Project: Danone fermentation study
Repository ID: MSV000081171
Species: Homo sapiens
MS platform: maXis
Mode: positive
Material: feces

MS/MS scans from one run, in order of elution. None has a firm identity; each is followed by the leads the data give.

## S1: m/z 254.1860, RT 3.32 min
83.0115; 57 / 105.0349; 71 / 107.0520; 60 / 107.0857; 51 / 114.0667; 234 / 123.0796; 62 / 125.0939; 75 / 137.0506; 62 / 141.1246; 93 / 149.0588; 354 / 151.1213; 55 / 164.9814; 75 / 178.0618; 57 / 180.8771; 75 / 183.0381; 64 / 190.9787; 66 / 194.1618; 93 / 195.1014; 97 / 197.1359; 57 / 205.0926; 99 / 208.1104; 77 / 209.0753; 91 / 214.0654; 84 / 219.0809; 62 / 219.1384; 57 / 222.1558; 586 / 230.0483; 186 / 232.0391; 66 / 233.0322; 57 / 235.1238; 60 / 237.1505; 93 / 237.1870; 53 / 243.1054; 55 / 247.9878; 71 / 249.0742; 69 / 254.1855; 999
Best ion formula, uncertain: C13H24N3O2+. This spectrum alone may not be enough to confirm it.

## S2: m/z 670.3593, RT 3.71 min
123.1365; 23 / 145.1567; 26 / 163.0751; 27 / 180.1107; 21 / 196.9494; 21 / 257.1358; 40 / 290.1673; 35 / 291.1751; 29 / 304.1810; 35 / 307.1381; 24 / 312.1420; 25 / 318.2001; 22 / 333.1689; 29 / 335.1872; 35 / 337.1131; 22 / 346.1711; 27 / 348.1645; 25 / 349.1784; 51 [C23H25O3+] / 353.1947; 24 / 362.1841; 37 / 363.1943; 78 [C24H27O3+] / 364.2033; 26 / 406.2010; 22 / 412.2155; 25 / 422.1476; 39 / 422.2070; 999 [C24H28N3O4+] / 423.1122; 28 / 423.2092; 286 / 424.2278; 50 [C29H30NO2+] / 487.2910; 25 / 488.2778; 22 / 546.2832; 96 [C33H40NO6+] / 547.2894; 42 / 667.5762; 22 / 668.3407; 36 / 670.3619; 980 [precursor]
Best ion formula, uncertain: C38H48N5O6+. Estimated probability 0.57.

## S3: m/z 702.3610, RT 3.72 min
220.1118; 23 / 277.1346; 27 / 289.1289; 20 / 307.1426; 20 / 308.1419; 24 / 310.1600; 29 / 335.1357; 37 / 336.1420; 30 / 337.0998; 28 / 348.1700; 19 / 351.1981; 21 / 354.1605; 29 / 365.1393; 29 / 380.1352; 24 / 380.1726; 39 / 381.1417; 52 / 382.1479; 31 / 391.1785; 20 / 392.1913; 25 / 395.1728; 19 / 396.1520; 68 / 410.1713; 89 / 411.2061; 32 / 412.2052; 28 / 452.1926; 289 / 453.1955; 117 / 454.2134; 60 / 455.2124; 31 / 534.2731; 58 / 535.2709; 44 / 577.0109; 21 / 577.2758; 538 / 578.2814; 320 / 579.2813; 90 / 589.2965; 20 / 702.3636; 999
No annotation.

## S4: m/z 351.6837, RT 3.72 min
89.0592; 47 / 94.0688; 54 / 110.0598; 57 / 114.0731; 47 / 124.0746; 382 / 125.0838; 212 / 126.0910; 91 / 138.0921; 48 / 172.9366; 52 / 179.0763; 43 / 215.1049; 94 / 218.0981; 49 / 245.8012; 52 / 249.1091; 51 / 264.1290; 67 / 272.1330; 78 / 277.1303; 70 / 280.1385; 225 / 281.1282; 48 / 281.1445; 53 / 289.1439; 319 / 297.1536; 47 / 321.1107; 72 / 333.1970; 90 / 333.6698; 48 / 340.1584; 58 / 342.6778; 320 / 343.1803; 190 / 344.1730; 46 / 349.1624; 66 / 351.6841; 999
By mass alone: 126.0910 C7H12NO+, 110.0598 C6H8NO+, 89.0592 C4H9O2+.

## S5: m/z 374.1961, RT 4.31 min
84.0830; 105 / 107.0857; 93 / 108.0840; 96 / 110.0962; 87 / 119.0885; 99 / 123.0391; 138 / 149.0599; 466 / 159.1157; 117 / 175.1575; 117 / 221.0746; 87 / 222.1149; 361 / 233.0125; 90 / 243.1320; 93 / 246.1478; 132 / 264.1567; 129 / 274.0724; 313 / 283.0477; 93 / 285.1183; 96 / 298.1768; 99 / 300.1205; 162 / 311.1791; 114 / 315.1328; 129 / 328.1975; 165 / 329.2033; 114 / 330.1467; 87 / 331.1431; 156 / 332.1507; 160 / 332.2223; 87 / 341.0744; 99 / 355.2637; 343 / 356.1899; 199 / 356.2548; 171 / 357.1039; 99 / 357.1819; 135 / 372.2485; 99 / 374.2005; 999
By mass alone: 110.0962 C7H12N+, 107.0857 C8H11+.

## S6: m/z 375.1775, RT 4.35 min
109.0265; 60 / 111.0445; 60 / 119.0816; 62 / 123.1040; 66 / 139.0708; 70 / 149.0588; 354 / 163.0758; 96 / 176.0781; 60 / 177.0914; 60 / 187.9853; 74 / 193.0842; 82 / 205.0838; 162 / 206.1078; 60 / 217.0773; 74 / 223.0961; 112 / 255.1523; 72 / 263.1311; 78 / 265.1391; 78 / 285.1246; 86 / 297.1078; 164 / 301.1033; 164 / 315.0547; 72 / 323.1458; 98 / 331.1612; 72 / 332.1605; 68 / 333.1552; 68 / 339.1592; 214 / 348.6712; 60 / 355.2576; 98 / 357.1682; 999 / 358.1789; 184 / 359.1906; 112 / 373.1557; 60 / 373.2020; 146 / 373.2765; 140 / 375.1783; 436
Best ion formula, uncertain: C19H28NaO6+.

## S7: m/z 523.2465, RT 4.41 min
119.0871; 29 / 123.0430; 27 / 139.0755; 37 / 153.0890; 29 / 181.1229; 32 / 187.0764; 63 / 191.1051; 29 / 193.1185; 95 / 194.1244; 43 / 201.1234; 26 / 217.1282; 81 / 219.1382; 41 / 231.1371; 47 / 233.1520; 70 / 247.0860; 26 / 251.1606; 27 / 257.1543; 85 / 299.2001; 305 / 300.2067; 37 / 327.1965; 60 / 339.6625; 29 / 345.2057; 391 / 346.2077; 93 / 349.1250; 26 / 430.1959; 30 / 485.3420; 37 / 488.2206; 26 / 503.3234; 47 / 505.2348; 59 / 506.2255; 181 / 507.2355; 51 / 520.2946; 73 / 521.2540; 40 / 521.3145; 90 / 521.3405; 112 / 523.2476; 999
Precursor loses H2O to 505.2348. By mass alone: 139.0755 C8H11O2+.

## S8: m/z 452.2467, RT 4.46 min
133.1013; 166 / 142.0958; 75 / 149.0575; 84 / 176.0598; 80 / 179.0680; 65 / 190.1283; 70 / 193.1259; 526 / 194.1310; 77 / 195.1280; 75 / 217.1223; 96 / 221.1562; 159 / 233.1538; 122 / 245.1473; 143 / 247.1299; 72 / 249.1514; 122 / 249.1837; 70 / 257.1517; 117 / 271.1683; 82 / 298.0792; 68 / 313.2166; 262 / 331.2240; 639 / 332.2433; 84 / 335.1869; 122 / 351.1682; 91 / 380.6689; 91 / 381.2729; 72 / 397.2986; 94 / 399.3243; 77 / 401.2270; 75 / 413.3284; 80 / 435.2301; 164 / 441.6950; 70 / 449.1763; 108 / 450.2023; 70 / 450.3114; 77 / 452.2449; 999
By mass alone: 133.1013 C10H13+.
